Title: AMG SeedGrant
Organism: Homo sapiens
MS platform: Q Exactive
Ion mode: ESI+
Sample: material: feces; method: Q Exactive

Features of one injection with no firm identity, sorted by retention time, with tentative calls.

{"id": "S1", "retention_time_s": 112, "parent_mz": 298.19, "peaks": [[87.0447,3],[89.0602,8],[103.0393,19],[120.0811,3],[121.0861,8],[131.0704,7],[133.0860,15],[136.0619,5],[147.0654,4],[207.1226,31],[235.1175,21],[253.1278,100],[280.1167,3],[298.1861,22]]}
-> By mass alone: 133.0860 C6H13O3+, 121.0861 C5H13O3+, 89.0602 C4H9O2+.

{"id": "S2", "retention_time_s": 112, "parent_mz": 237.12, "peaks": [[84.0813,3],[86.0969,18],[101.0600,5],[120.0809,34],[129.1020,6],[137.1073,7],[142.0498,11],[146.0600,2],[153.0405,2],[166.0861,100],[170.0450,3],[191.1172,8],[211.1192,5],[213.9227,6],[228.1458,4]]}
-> By mass alone: 142.0498 C6H8NO3+, 137.1073 C8H13N2+, 129.1020 C6H13N2O+, 86.0969 C5H12N+.

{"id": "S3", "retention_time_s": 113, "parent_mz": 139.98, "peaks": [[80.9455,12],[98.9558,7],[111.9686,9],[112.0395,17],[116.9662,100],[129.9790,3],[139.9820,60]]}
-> Reads as inorganic or metal-containing ion.

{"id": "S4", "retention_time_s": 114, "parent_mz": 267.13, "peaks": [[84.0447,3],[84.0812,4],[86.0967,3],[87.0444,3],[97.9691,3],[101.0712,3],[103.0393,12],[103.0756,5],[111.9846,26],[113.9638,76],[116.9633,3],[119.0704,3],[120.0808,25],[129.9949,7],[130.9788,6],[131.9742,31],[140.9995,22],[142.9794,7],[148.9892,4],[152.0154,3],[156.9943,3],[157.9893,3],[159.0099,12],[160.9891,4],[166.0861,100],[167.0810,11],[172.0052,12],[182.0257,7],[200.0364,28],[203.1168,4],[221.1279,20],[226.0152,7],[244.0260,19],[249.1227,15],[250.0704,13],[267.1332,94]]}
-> By mass alone: 103.0756 C5H11O2+, 103.0393 C4H7O3+.

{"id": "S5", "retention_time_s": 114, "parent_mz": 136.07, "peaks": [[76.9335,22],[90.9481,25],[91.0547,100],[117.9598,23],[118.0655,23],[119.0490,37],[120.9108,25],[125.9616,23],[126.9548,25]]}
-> Unknown.

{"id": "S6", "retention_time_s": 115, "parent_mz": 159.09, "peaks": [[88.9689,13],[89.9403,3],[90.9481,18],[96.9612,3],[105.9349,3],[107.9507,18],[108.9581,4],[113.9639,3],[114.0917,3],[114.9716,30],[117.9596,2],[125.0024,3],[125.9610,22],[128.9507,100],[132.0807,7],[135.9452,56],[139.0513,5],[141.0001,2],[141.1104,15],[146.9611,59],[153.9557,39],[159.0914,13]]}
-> Reads as inorganic or metal-containing ion.

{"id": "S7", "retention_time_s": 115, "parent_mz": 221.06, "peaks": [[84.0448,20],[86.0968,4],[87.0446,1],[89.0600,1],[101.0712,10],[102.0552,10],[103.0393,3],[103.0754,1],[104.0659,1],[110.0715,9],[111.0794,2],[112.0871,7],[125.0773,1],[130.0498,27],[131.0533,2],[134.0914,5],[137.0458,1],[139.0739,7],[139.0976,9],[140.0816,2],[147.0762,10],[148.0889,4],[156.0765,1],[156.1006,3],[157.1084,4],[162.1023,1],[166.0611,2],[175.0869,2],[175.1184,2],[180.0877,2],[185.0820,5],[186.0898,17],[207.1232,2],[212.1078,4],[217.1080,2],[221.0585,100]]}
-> By mass alone: 147.0762 C5H11N2O3+, 130.0498 C5H8NO3+, 103.0754 C5H11O2+, 103.0393 C4H7O3+, 102.0552 C4H8NO2+, 101.0712 C4H9N2O+, 89.0600 C4H9O2+, 86.0968 C5H12N+, 84.0448 C4H6NO+.

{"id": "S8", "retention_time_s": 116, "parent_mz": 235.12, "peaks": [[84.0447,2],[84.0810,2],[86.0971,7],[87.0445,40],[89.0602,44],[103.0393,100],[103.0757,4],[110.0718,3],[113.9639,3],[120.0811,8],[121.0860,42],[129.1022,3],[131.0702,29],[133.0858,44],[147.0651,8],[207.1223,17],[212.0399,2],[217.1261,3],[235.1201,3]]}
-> By mass alone: 120.0811 C8H10N+, 89.0602 C4H9O2+, 87.0445 C4H7O2+, 86.0971 C5H12N+.

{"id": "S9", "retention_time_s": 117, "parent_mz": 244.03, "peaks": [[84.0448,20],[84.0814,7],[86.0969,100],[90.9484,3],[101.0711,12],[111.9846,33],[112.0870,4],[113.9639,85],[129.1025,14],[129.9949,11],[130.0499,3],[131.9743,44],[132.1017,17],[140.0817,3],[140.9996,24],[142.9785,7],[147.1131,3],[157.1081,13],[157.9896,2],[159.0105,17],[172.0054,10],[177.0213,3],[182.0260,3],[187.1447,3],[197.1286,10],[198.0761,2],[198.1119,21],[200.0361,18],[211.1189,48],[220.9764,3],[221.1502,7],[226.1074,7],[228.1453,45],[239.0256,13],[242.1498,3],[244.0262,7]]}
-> No confident match or formula.

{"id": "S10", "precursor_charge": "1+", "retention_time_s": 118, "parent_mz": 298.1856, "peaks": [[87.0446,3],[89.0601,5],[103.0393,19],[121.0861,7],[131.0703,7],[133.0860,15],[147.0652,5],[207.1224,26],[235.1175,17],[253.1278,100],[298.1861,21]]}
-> By mass alone: 133.0860 C6H13O3+, 121.0861 C5H13O3+, 89.0601 C4H9O2+.

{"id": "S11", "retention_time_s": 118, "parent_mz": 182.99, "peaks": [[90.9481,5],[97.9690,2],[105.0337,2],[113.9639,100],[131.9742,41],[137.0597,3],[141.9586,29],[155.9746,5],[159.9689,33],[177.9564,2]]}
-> Reads as inorganic or metal-containing ion.

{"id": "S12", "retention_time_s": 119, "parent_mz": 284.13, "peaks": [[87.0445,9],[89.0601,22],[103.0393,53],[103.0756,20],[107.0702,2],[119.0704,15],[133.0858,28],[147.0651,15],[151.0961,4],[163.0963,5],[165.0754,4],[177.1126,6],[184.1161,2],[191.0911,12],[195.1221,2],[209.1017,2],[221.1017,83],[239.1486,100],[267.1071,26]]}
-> By mass alone: 133.0858 C6H13O3+, 119.0704 C5H11O3+, 103.0756 C5H11O2+, 103.0393 C4H7O3+, 89.0601 C4H9O2+, 87.0445 C4H7O2+.

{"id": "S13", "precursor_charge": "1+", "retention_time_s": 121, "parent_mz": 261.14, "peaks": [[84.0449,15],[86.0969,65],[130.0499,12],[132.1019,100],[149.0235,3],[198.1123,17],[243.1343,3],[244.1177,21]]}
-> By mass alone: 86.0969 C5H12N+, 84.0449 C4H6NO+.

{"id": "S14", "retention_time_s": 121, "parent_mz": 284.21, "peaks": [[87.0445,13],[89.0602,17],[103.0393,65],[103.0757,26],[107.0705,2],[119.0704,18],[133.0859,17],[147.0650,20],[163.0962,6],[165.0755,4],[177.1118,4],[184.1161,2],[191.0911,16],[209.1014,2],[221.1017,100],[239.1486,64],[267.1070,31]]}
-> No confident match or formula.

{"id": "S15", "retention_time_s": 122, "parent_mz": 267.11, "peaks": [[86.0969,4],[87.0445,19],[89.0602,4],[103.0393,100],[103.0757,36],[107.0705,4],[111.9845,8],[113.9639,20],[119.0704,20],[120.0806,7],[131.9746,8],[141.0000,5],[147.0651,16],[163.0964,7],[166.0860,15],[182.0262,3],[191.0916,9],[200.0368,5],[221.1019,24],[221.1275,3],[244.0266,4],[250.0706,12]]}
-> By mass alone: 120.0806 C8H10N+, 119.0704 C5H11O3+, 103.0757 C5H11O2+, 103.0393 C4H7O3+, 87.0445 C4H7O2+.
